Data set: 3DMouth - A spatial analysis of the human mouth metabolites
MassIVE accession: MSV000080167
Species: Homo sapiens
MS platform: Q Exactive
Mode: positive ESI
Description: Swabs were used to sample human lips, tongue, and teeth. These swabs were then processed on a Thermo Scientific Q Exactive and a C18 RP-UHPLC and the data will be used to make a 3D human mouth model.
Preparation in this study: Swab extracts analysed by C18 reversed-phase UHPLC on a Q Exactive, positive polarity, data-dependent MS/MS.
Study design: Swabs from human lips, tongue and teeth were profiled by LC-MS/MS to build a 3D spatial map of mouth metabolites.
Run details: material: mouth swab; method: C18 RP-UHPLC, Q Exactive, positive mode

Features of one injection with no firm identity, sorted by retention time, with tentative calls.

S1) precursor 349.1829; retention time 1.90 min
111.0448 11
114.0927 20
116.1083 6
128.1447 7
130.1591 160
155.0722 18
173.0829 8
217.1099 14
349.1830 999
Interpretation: Ion formula probably C14H30NaO8+. Another ion of the same compound would help confirm this.

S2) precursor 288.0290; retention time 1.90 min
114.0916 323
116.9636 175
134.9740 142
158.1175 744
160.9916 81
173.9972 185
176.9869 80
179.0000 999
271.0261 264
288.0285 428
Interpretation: Reads as iron adduct ion (FeC10H16O6+). Estimated probability 0.79.

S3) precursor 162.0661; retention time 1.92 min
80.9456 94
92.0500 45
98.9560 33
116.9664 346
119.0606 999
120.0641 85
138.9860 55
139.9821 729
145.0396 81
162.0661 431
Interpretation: Ion C8H8N3O+, likely [M+H]+ of C8H7N3O; structure open.

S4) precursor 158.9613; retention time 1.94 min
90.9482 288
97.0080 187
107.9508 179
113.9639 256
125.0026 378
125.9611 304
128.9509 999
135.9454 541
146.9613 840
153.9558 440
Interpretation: Reads as inorganic or metal-containing ion. Estimated probability 0.80.

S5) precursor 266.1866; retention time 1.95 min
75.1004 314
89.0610 234
100.0761 406 C5H10NO+
149.0712 354 C8H9N2O+
167.0832 243 C8H11N2O2+
175.0893 330
192.0796 322
193.0970 791 C10H13N2O2+
244.8895 259
266.1859 999 C14H24N3O2+ (precursor)
Interpretation: Composition C14H24N3O2+; not identified further. A better scan would help confirm this. Estimated probability 0.97.

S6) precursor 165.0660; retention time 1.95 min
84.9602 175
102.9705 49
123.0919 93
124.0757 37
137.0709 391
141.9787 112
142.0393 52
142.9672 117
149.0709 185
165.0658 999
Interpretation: Ion formula probably C8H9N2O2+.

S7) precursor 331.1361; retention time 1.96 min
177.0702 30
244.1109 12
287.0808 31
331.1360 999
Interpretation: Composition C13H24NaO8+; not identified further. Another ion of the same compound would help confirm this.

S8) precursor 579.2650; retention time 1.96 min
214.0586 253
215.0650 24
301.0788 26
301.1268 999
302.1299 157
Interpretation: Ion C26H36N8NaO6+, likely [2M+Na]+ of C13H18N4O3; structure open. Another ion of the same compound would help confirm this. Estimated probability 0.76.

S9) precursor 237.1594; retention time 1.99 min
89.0611 20
126.0915 17 C7H12NO+
140.1072 53 C8H14NO+
149.0708 17 C8H9N2O+
166.0860 19 C9H12NO2+
169.9327 18
183.9121 19
208.1206 40
213.9225 75
237.1596 999 C13H21N2O2+ (precursor)
Interpretation: Ion formula probably C13H21N2O2+. A better scan would help confirm this. Estimated probability 0.84.

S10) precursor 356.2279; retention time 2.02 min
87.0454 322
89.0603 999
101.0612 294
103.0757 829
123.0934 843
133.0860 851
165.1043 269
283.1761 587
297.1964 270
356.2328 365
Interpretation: Low-mass fragments fit 123.0934 C7H11N2+, 89.0603 C4H9O2+, 87.0454 C4H7O2+.

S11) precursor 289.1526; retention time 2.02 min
111.0453 26 C6H7O2+
114.0916 251 C6H12NO+
129.0556 14
145.0736 430 C7H10N2Na+
146.0789 39
155.0720 29
158.1175 500 C8H16NO2+
159.1230 42
189.0635 144 C8H10N2NaO2+
289.1522 999 C14H22N2NaO3+ (precursor)
Interpretation: Ion formula probably C14H22N2NaO3+. Another ion of the same compound would help confirm this. Estimated probability 0.83.

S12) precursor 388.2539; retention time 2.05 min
83.0498 73 C5H7O+
89.0602 999 C4H9O2+
111.0443 135 C6H7O2+
133.0860 690
134.0894 63
155.0702 811
173.0808 269
177.1122 199 C8H17O4+
217.1069 159
371.2272 194 C16H35O9+
Interpretation: [M+NH4]+ of C16H34O9; best candidate, uncertain: Octaethylene glycol, OCCOCCOCCOCCOCCOCCOCCOCCO. Estimated probability 0.54.
Chance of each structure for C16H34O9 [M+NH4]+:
  Octaethylene glycol, OCCOCCOCCOCCOCCOCCOCCOCCO: 0.54
  other: 0.46

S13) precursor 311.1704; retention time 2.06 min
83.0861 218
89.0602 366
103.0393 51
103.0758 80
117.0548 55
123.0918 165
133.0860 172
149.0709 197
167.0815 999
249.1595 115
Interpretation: Ion formula probably C13H27O8+. Some main peaks are unassigned, so the spectrum may be mixed.

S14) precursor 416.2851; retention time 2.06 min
89.0602 999 C4H9O2+
103.0404 144 C4H7O3+
133.0860 939
140.0681 849
155.0703 162
173.0834 181
177.1147 308
216.1226 190 C10H18NO4+
371.2271 477 C16H35O9+
372.2376 125
Interpretation: Ion formula probably C18H42NO9+. Class: Organooxygen compounds. A better scan would help confirm this. Estimated probability 0.82.

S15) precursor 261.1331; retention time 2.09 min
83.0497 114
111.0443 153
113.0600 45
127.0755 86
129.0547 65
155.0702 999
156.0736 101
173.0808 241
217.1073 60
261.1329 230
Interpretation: Reads as magnesium adduct ion (MgC12H19N3O2+). Estimated probability 0.65.

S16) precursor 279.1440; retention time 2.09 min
88.0762 257
89.0602 106 C4H9O2+
111.0443 302 C6H7O2+
129.0562 124 C6H9O3+
149.0253 113 C8H5O3+
155.0702 682
173.0809 999
217.1069 311
219.0762 246
261.1331 356 C12H21O6+
Interpretation: [M+H]+ of C12H22O7; a weak lead is O=C(CCCCC(=O)OCCOCCO)OCCO or something close to it. Estimated probability 0.52.
Chance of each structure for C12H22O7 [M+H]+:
  O=C(CCCCC(=O)OCCOCCO)OCCO: 0.27
  6-[2-[2-(2-hydroxyethoxy)ethoxy]ethoxy]-6-oxohexanoic acid, O=C(O)CCCCC(=O)OCCOCCOCCO: 0.03
  other: 0.70

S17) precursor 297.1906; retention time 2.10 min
89.0602 896 C4H9O2+
103.0758 999 C5H11O2+
107.0706 113 C4H11O3+
133.0860 369
147.1015 170 C7H15O3+
149.0710 667
192.0767 246
193.0967 104
219.0763 112
255.1338 95
Interpretation: Ion C13H29O7+, likely [M+H]+ of C13H28O7; structure open. A better scan would help confirm this. Estimated probability 0.81.
Chance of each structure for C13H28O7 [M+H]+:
  hexaethylene glycol monomethyl ether, COCCOCCOCCOCCOCCOCCO: 0.43
  other: 0.57

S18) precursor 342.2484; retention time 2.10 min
89.0603 663 C4H9O2+
103.0758 874 C5H11O2+
133.0860 575
147.1016 409 C7H15O3+
149.0710 328
177.1120 176 C8H17O4+
255.1338 197
297.1905 999 C13H29O7+
298.1936 180
342.2481 384 C15H36NO7+ (precursor)
Interpretation: Ion C15H36NO7+, likely [M+NH4]+ of C15H32O7; structure open. A better scan would help confirm this. Estimated probability 0.74.

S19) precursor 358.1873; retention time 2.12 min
122.0841 124
123.0919 999 C7H11N2+
149.0710 531 C8H9N2O+
149.1073 138 C9H13N2+
166.0975 303 C8H12N3O+
167.1179 980 C9H15N2O+
168.1217 100
193.0972 160 C10H13N2O2+
314.1608 243 C16H20N5O2+
358.1868 167 C18H24N5O3+ (precursor)
Interpretation: Ion C18H24N5O3+, likely [M+H]+ of C18H23N5O3; structure open. Estimated probability 0.87.

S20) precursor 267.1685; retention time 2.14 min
83.0861 263 C6H11+
100.0761 120 C5H10NO+
123.0919 75 C7H11N2+
149.0710 315 C8H9N2O+
151.0887 44 C8H11N2O+
167.0815 999 C8H11N2O2+
168.0853 105
169.0974 83 C8H13N2O2+
193.1000 98 C10H13N2O2+
207.0768 46
Interpretation: Ion formula probably C14H23N2O3+. Estimated probability 0.86.

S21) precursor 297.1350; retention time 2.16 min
89.0602 124
103.0757 78 C5H11O2+
107.0718 85
123.0918 129 C7H11N2+
149.0710 999 C8H9N2O+
150.0747 77
192.0767 266 C9H10N3O2+
219.0763 86
236.1027 71
255.1338 75
Interpretation: Ion formula probably C16H17N4O2+. Another ion of the same compound would help confirm this. Estimated probability 0.72.

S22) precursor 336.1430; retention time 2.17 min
145.0736 22
188.0793 21 C8H11N3NaO+
214.0586 130 C9H9N3NaO2+
215.0620 16
293.1365 8 C15H18N4NaO+
319.1161 41 C16H16N4NaO2+
320.1194 11
336.1429 999 C16H19N5NaO2+ (precursor)
Interpretation: Ion C16H19N5NaO2+, likely [M+Na]+ of C16H19N5O2; structure open. Estimated probability 0.82.

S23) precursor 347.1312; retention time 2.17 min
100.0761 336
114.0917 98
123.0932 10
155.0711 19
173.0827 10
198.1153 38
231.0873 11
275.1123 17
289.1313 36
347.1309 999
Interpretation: Ion formula probably C13H24NaO9+. Another ion of the same compound would help confirm this.

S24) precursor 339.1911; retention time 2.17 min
89.0603 166
123.0918 528 C7H11N2+
149.0710 999 C8H9N2O+
173.0834 142
175.0867 360 C10H11N2O+
193.0972 532 C10H13N2O2+
205.1346 159 C12H17N2O+
215.1179 581
233.1281 506 C13H17N2O2+
339.1910 536 C17H27N2O5+ (precursor)
Interpretation: Ion C17H27N2O5+, likely [M+H]+ of C17H26N2O5; structure open. Estimated probability 0.78.

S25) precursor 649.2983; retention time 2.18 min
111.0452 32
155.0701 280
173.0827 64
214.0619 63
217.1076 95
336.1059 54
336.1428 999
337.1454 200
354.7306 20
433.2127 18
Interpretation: Ranked ion formulas (unconfirmed): C35H46NaO10+ (score 0.14, explains 87%).

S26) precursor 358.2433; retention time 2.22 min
89.0602 740 C4H9O2+
103.0757 999 C5H11O2+
104.0790 62
133.0860 548
134.0897 43
147.1015 405 C7H15O3+
167.1178 106
177.1121 158 C8H17O4+
341.2167 326 C15H33O8+
342.2204 73
Interpretation: Likely COCCOCCOCCOCCOCCOCCOCCO (C15H32O8, [M+NH4]+). Estimated probability 0.76.
Chance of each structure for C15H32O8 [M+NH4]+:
  COCCOCCOCCOCCOCCOCCOCCO: 0.76
  other: 0.24

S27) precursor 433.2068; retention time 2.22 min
83.0497 72 C5H7O+
89.0602 54 C4H9O2+
111.0443 152 C6H7O2+
127.0754 52 C7H11O2+
155.0702 999
156.0736 103
173.0808 208
217.1069 156
389.1803 80 C18H29O9+
433.2067 328 C20H33O10+ (precursor)
Interpretation: [M+H]+ of C20H32O10; best candidate, uncertain: 1,4,7,14,17,20-hexaoxacyclohexacosane-8,13,21,26-tetrone, O=C1CCCCC(=O)OCCOCCOC(=O)CCCCC(=O)OCCOCCO1. Estimated probability 0.67.
Chance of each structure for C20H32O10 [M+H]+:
  1,4,7,14,17,20-hexaoxacyclohexacosane-8,13,21,26-tetrone, O=C1CCCCC(=O)OCCOCCOC(=O)CCCCC(=O)OCCOCCO1: 0.67
  other: 0.33

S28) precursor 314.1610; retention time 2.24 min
89.0602 43
103.0758 57 C5H11O2+
108.0685 50
122.0602 99 C7H8NO+
123.0919 999 C7H11N2+
124.0955 93
125.1075 47 C7H13N2+
139.0866 122 C7H11N2O+
149.0710 246 C8H9N2O+
166.0974 84 C8H12N3O+
Interpretation: Ion formula probably C16H20N5O2+. Estimated probability 0.75.

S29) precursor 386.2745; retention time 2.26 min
89.0602 661 C4H9O2+
103.0757 999 C5H11O2+
104.0792 64
133.0860 669
147.1015 546 C7H15O3+
148.1049 53
177.1120 217 C8H17O4+
341.2168 767 C15H33O8+
342.2197 144
386.2747 496 C17H40NO8+ (precursor)
Interpretation: Ion formula probably C17H40NO8+. Estimated probability 0.59.

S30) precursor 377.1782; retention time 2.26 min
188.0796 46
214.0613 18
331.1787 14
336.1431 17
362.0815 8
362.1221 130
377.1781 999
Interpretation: Composition C15H30NaO9+; not identified further. Another ion of the same compound would help confirm this.

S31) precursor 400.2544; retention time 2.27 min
89.0602 999 C4H9O2+
101.0601 227 C5H9O2+
103.0757 851 C5H11O2+
123.0918 273
133.0860 796
147.1015 410 C7H15O3+
149.0709 355
177.1125 228 C8H17O4+
211.1445 219
341.2162 389 C15H33O8+
Interpretation: Ion C17H38NO9+, likely [M+NH4]+ of C17H34O9; structure open. A better scan would help confirm this. Estimated probability 0.75.

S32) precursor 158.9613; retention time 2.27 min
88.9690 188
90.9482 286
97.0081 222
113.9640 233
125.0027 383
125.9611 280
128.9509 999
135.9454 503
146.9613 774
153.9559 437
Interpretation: Reads as inorganic or metal-containing ion. Estimated probability 0.80.

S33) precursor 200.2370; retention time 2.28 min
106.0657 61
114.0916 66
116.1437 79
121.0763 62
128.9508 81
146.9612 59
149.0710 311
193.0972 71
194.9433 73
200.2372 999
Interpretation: Ion formula probably C13H30N+. A better scan would help confirm this.

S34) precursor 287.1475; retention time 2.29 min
81.0713 30 C6H9+
114.0928 76 C6H12NO+
123.1184 66 C9H15+
143.0942 71 C5H11N4O+
145.0515 33 C7H5N4+
158.1176 146 C8H16NO2+
202.1072 88
214.0586 581 C9H9N3NaO2+
215.0614 75
287.1476 999 C13H20N4NaO2+ (precursor)
Interpretation: Ion formula probably C13H20N4NaO2+. Another ion of the same compound would help confirm this. Estimated probability 0.68.
